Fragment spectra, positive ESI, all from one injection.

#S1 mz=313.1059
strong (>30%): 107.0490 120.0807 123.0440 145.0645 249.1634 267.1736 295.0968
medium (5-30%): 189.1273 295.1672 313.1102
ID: Neutral losses: H2O to 295.0968. Fragments with one fitting formula: 123.0440 C7H7O2+, 120.0807 C8H10N+, 107.0490 C7H7O+. Often a marker: 120.0807 (phenylalanine immonium); isomers are possible. Retention 176 s.

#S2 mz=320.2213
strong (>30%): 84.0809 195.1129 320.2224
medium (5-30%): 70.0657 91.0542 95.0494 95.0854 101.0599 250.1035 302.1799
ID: Likely formula C19H29NO3 ([M+H]+, ion C19H30NO3+). Estimated probability 0.70. Retention 182 s.
Ranked candidates for C19H29NO3 [M+H]+: 2-butoxyethyl 2-phenyl-2-piperidin-1-ylacetate, CCCCOCCOC(=O)C(c1ccccc1)N1CCCCC1: 32% | CC12CCCC3(CO3)C1CC1C(C2)OC(=O)C1CN1CCCC1: 7% | CC1CCC=C2CC3OC(=O)C(CN4CCCC4)C3C(O)C21C: 6% | something else: 55%
Peak assignments: 70.0657: C4H8N+ | 84.0809: C5H10N+ | 91.0542: C7H7+ | 95.0494: C6H7O+ | 95.0854: C7H11+ | 101.0599: C5H9O2+ | 320.2224: C19H30NO3+ (precursor)

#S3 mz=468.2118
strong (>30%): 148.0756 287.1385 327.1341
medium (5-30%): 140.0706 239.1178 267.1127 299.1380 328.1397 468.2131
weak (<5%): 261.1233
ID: Formula candidates: C25H30N3O6+ 0.54; C21H36NNaO7P+ 0.15. Top candidate: [M+H]+ of C25H29N3O6. If C25H30N3O6+: fragment formulas: 327.1341 C18H19N2O4+, 299.1380 C17H19N2O3+, 287.1385 C16H19N2O3+, 267.1127 C16H15N2O2+, 261.1233 C14H17N2O3+, 239.1178 C15H15N2O+, 148.0756 C9H10NO+, 140.0706 C7H10NO2+. Retention 173 s.

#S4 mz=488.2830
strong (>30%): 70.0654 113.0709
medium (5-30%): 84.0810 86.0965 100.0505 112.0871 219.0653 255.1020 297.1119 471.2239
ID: Fragments with one fitting formula: 113.0709 C5H9N2O+, 112.0871 C5H10N3+, 100.0505 C3H6N3O+, 86.0965 C5H12N+, 84.0810 C5H10N+, 70.0654 C4H8N+. Often a marker: 86.0965 (leucine or isoleucine immonium), 70.0654 (proline immonium); isomers are possible. Retention 168 s.

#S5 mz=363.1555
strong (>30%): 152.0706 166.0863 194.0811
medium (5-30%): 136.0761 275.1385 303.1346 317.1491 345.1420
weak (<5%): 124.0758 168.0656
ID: Tentative composition C18H23N2O6+. Estimated probability 0.50. Retention 174 s.
Peak assignments: 124.0758: C7H10NO+ | 136.0761: C8H10NO+ | 152.0706: C8H10NO2+ | 166.0863: C9H12NO2+ (C9H11NO4 lost) | 168.0656: C8H10NO3+ (C10H13NO3 lost) | 194.0811: C10H12NO3+ (C8H11NO3 lost) | 275.1385: C15H19N2O3+ (C3H4O3 lost) | 303.1346: C16H19N2O4+ (C2H4O2 lost) | 317.1491: C17H21N2O4+ (CH2O2 lost)

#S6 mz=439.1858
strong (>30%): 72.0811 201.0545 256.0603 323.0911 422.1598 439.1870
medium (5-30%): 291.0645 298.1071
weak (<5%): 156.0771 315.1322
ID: Likely formula C24H26N2O6 ([M+H]+, ion C24H27N2O6+). Estimated probability 0.87. Retention 178 s.
Peak assignments: 72.0811: C4H10N+ | 201.0545: C12H9O3+ | 256.0603: C14H10NO4+ (C10H17NO2 lost) | 291.0645: C18H11O4+ (C6H16N2O2 lost) | 298.1071: C17H16NO4+ (C7H11NO2 lost) | 323.0911: C19H15O5+ (C5H12N2O lost) | 422.1598: C24H24NO6+ (NH3 lost) | 439.1870: C24H27N2O6+ (precursor)

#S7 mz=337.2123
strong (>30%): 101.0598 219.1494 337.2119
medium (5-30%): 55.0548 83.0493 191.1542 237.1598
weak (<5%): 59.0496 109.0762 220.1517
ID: Formula candidates: C18H29N2O4+ 0.79. Top candidate: [M+H]+ of C18H28N2O4. If C18H29N2O4+: peaks explained: 237.1598 C13H21N2O2+, 219.1494 C13H19N2O+, 191.1542 C12H19N2+, 109.0762 C6H9N2+, 101.0598 C5H9O2+, 83.0493 C5H7O+, 59.0496 C3H7O+, 55.0548 C4H7+. Neutral losses: C6H10O4 to 191.1542. Retention 181 s.

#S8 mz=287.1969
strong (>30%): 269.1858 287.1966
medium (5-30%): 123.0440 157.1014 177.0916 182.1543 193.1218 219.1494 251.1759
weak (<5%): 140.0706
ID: Composition C14H27N2O4+; not identified further. This scan alone may not settle the call. Estimated probability 0.90. Retention 183 s.
Peak assignments: 123.0440: C7H7O2+ (C7H20N2O2 lost) | 140.0706: C7H10NO2+ (C7H17NO2 lost) | 157.1014: C12H13+ (C2H14N2O4 lost) | 177.0916: C11H13O2+ (C3H14N2O2 lost) | 182.1543: C11H20NO+ (C3H7NO3 lost) | 193.1218: C12H17O2+ (C2H10N2O2 lost) | 219.1494: C13H19N2O+ (CH8O3 lost) | 251.1759: C14H23N2O2+ (2 H2O lost) | 269.1858: C14H25N2O3+ (H2O lost) | 287.1966: C14H27N2O4+ (precursor)

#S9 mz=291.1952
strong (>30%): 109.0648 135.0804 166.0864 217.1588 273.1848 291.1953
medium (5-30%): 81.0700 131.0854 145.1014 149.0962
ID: Composition C18H27O3+; not identified further. Estimated probability 1.00. Retention 183 s.
Peak assignments: 81.0700: C6H9+ | 109.0648: C7H9O+ (C11H18O2 lost) | 131.0854: C10H11+ (C8H16O3 lost) | 135.0804: C9H11O+ (C9H16O2 lost) | 145.1014: C11H13+ (C7H14O3 lost) | 149.0962: C10H13O+ (C8H14O2 lost) | 217.1588: C15H21O+ (C3H6O2 lost) | 273.1848: C18H25O2+ (H2O lost) | 291.1953: C18H27O3+ (precursor)

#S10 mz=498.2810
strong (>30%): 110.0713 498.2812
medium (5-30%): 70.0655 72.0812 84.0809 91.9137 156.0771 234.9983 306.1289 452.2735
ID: Fragments with one fitting formula: 110.0713 C5H8N3+, 84.0809 C5H10N+, 72.0812 C4H10N+, 70.0655 C4H8N+. Often a marker: 110.0713 (histidine immonium), 84.0809 (lysine or pipecolate immonium), 70.0655 (proline immonium); isomers are possible. Retention 167 s.

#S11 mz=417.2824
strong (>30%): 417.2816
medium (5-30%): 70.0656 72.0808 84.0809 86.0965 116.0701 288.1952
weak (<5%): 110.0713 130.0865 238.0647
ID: Fragments with one fitting formula: 130.0865 C6H12NO2+, 116.0701 C5H10NO2+, 110.0713 C5H8N3+, 86.0965 C5H12N+, 84.0809 C5H10N+, 72.0808 C4H10N+, 70.0656 C4H8N+. Often a marker: 110.0713 (histidine immonium), 86.0965 (leucine or isoleucine immonium), 84.0809 (lysine or pipecolate immonium); isomers are possible. Retention 176 s.

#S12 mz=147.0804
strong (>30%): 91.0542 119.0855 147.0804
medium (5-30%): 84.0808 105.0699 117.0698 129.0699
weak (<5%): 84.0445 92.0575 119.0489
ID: Neutral losses: H2O to 129.0699, CO to 119.0855, C2H2O to 105.0699. Fragments with one fitting formula: 129.0699 C10H9+, 119.0855 C9H11+, 117.0698 C9H9+, 105.0699 C8H9+, 91.0542 C7H7+, 84.0808 C5H10N+. Often a marker: 91.0542 (benzyl or tropylium); isomers are possible. Retention 165 s.

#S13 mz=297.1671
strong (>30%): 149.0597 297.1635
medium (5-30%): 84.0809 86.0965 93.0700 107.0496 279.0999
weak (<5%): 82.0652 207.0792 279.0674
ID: Fragments with one fitting formula: 93.0700 C7H9+, 86.0965 C5H12N+, 84.0809 C5H10N+. Often a marker: 84.0809 (lysine or pipecolate immonium); isomers are possible. Retention 182 s.

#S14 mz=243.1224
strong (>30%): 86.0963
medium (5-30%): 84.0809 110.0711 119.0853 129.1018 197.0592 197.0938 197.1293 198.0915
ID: Fragments with one fitting formula: 119.0853 C9H11+, 110.0711 C5H8N3+, 86.0963 C5H12N+, 84.0809 C5H10N+. Often a marker: 86.0963 (leucine or isoleucine immonium), 84.0809 (lysine or pipecolate immonium); isomers are possible. Retention 166 s.

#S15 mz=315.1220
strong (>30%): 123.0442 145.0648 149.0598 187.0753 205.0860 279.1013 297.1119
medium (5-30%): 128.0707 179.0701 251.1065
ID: Tentatively 5-Hydroxyenterolactone, O=C1OCC(Cc2cccc(O)c2)C1Cc1cc(O)cc(O)c1 or a related isomer (C18H18O5, [M+H]+). Estimated probability 0.50. Retention 161 s.
Ranked candidates for C18H18O5 [M+H]+: 4-Hydroxyenterolactone, O=C1OCC(Cc2cccc(O)c2)C1Cc1ccc(O)c(O)c1: 14% | 4'-Hydroxyenterolactone, O=C1OCC(Cc2ccc(O)c(O)c2)C1Cc1cccc(O)c1: 11% | 5-Hydroxyenterolactone, O=C1OCC(Cc2cccc(O)c2)C1Cc1cc(O)cc(O)c1: 5% | 2'-Hydroxyenterolactone, O=C1OCC(Cc2cccc(O)c2O)C1Cc1cccc(O)c1: 5% | 2-Hydroxyenterolactone, O=C1OCC(Cc2cccc(O)c2)C1Cc1cccc(O)c1O: 4% | something else: 61%
Peak assignments: 123.0442: C7H7O2+ (C11H12O3 lost) | 145.0648: C10H9O+ (C8H10O4 lost) | 149.0598: C9H9O2+ (C9H10O3 lost) | 179.0701: C10H11O3+ (C8H8O2 lost) | 187.0753: C12H11O2+ (C6H8O3 lost) | 205.0860: C12H13O3+ (C6H6O2 lost) | 251.1065: C17H15O2+ (CH2O2 + H2O lost) | 279.1013: C18H15O3+ (2 H2O lost) | 297.1119: C18H17O4+ (H2O lost)

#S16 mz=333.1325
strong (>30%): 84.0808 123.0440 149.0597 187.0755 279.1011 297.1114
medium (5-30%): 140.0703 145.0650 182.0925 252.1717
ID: Neutral losses: 2 H2O to 297.1114, 3 H2O to 279.1011, C6H10O4 to 187.0755. Fragments with one fitting formula: 140.0703 C7H10NO2+, 123.0440 C7H7O2+, 84.0808 C5H10N+. Often a marker: 84.0808 (lysine or pipecolate immonium); isomers are possible. Retention 162 s.

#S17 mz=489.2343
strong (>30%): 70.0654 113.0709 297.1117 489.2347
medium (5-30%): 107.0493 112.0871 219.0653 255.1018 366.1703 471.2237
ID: Tentative composition C24H33N4O7+. This scan alone may not settle the call. Estimated probability 0.71. Retention 168 s.
Peak assignments: 70.0654: C4H8N+ | 107.0493: C7H7O+ | 112.0871: C5H10N3+ | 113.0709: C5H9N2O+ | 219.0653: C12H11O4+ | 255.1018: C16H15O3+ | 297.1117: C18H17O4+ (C6H16N4O3 lost) | 366.1703: C22H24NO4+ (C2H9N3O3 lost) | 471.2237: C24H31N4O6+ (H2O lost) | 489.2347: C24H33N4O7+ (precursor)

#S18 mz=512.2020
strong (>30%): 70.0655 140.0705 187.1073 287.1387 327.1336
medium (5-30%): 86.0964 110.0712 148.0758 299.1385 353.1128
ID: Tentative composition C26H30N3O8+. Estimated probability 0.75. Retention 172 s.
Peak assignments: 70.0655: C4H8N+ | 86.0964: C5H12N+ | 110.0712: C5H8N3+ | 140.0705: C7H10NO2+ | 148.0758: C9H10NO+ | 187.1073: C8H15N2O3+ | 287.1387: C16H19N2O3+ | 299.1385: C17H19N2O3+ | 327.1336: C18H19N2O4+ (C8H11NO4 lost) | 353.1128: C19H17N2O5+ (C7H13NO3 lost)

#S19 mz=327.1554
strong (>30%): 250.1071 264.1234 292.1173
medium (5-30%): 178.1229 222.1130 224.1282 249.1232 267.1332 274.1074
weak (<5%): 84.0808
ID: Composition C18H24NaO4+; not identified further. This ion alone may not settle the call. Much of the strong signal is not assigned to this ion. Retention 169 s.

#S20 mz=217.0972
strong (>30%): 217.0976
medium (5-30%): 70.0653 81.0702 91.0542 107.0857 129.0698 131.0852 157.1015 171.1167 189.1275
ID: Tentative composition C12H13N2O2+. This scan alone may not settle the call. Retention 174 s.

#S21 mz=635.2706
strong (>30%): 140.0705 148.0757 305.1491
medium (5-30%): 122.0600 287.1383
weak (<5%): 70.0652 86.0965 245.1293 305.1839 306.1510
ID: Fragments with one fitting formula: 140.0705 C7H10NO2+, 122.0600 C7H8NO+. Retention 184 s.

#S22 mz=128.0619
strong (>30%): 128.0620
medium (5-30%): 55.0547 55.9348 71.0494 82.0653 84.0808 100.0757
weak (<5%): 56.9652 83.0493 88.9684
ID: Likely inorganic or metal-containing ion. This scan alone may not settle the call. Estimated probability 0.78. Retention 165 s.

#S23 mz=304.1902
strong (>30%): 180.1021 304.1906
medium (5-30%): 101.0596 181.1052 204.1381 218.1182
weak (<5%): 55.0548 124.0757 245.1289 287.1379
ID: Tentative composition C18H26NO3+. Estimated probability 0.76. Retention 172 s.
Peak assignments: 55.0548: C4H7+ | 101.0596: C5H9O2+ | 124.0757: C7H10NO+ (C11H16O2 lost) | 180.1021: C10H14NO2+ (C8H12O lost) | 204.1381: C13H18NO+ (C5H8O2 lost) | 218.1182: C13H16NO2+ (C5H10O lost) | 304.1906: C18H26NO3+ (precursor)

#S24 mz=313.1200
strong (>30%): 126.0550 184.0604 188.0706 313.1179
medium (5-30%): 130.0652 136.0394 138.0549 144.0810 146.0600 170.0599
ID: Formula candidates: C14H21N2O4S+ 0.30. Fragments with one fitting formula: 144.0810 C10H10N+, 138.0549 C7H8NO2+, 130.0652 C9H8N+, 126.0550 C6H8NO2+. Retention 163 s.

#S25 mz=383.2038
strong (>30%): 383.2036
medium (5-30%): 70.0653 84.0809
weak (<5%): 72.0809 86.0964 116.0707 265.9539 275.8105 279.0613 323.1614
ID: Fragments with one fitting formula: 116.0707 C5H10NO2+, 86.0964 C5H12N+, 84.0809 C5H10N+, 72.0809 C4H10N+, 70.0653 C4H8N+. Often a marker: 86.0964 (leucine or isoleucine immonium), 84.0809 (lysine or pipecolate immonium), 70.0653 (proline immonium); isomers are possible. Retention 167 s.

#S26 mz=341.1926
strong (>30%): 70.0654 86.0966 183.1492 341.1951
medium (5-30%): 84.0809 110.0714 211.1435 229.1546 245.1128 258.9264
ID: Formula candidates: C14H25N6O4+ 0.40. Fragments with one fitting formula: 110.0714 C5H8N3+, 86.0966 C5H12N+, 84.0809 C5H10N+, 70.0654 C4H8N+. Often a marker: 86.0966 (leucine or isoleucine immonium), 84.0809 (lysine or pipecolate immonium), 70.0654 (proline immonium); isomers are possible. Retention 167 s.

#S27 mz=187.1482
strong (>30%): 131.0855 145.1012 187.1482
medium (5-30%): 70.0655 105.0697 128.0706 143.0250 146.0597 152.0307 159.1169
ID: Neutral losses: C3H6 to 145.1012, C4H8 to 131.0855. Fragments with one fitting formula: 159.1169 C12H15+, 145.1012 C11H13+, 131.0855 C10H11+, 105.0697 C8H9+. Retention 179 s.

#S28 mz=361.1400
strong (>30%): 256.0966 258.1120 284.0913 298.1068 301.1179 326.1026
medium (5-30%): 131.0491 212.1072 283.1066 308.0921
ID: Formula candidates: C18H21N2O6+ 0.18. Neutral losses: H2O + NH3 to 326.1026. Retention 177 s.

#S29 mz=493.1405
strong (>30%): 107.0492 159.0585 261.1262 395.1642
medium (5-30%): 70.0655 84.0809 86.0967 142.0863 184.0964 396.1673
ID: Likely formula C19H29N2O9PS ([M+H]+, ion C19H30N2O9PS+). This scan alone may not settle the call. Estimated probability 0.83. Retention 170 s.
Ranked candidates for C19H29N2O9PS [M+H]+: CC(C)(COP(=O)(O)O)C(O)C(=O)NCCC(=O)NCCSC(=O)Cc1ccc(O)cc1 (in silico): 15% | something else: 85%
Peak assignments: 70.0655: C4H8N+ | 84.0809: C5H10N+ | 86.0967: C5H12N+ | 107.0492: C7H7O+ | 142.0863: C7H12NO2+ | 159.0585: C6H11N2OS+ | 184.0964: C9H14NO3+ | 261.1262: C11H21N2O3S+ | 395.1642: C19H27N2O5S+ (H3PO4 lost)

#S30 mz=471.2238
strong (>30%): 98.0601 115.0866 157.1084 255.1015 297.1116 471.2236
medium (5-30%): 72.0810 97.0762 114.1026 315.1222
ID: Tentative composition C24H31N4O6+. This ion alone may not settle the call. Estimated probability 0.65. Retention 181 s.
Peak assignments: 72.0810: C4H10N+ | 97.0762: C5H9N2+ | 98.0601: C5H8NO+ | 114.1026: C5H12N3+ | 115.0866: C5H11N2O+ | 157.1084: C6H13N4O+ | 255.1015: C16H15O3+ | 297.1116: C18H17O4+ (C6H14N4O2 lost) | 315.1222: C18H19O5+ (C6H12N4O lost) | 471.2236: C24H31N4O6+ (precursor)

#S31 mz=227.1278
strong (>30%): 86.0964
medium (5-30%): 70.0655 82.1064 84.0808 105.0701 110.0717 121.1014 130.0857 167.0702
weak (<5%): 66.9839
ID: Fragments with one fitting formula: 121.1014 C9H13+, 105.0701 C8H9+, 86.0964 C5H12N+, 84.0808 C5H10N+, 70.0655 C4H8N+. Often a marker: 86.0964 (leucine or isoleucine immonium); isomers are possible. Retention 162 s.

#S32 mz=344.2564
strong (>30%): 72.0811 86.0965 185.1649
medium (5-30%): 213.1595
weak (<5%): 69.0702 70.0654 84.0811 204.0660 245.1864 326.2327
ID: Fragments with one fitting formula: 86.0965 C5H12N+, 72.0811 C4H10N+. Often a marker: 86.0965 (leucine or isoleucine immonium); isomers are possible. Retention 168 s.

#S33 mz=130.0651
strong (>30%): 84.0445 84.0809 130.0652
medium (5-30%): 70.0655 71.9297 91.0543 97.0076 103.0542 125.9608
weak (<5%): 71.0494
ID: Composition C9H8N+; not identified further. This ion alone may not settle the call. Retention 180 s.

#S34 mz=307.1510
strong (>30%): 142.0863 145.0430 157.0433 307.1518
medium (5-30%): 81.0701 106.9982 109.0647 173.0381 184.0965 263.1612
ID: Formula candidates: C13H27N2O2S2+ 0.20. Neutral losses: CO2 to 263.1612. Fragments with one fitting formula: 142.0863 C7H12NO2+, 109.0647 C7H9O+, 81.0701 C6H9+. Retention 178 s.

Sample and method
Organism: Mus musculus
Instrument: Q Exactive
Study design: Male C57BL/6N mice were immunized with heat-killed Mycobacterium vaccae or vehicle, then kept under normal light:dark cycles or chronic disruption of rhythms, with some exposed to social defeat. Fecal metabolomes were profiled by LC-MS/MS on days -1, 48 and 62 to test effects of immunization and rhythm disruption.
Run details: method: C18 reverse phase, positive mode, Q Exactive; latitude and longitude as deposited: 40.10 N, 107.25 W; strain: C57BL/6N; setting: chronic disruption of rhythms; time: day 48; treatment: vehicle (borate-buffered saline); material: feces; social defeat: SHC
Data set: ONR Primary - Stool
MassIVE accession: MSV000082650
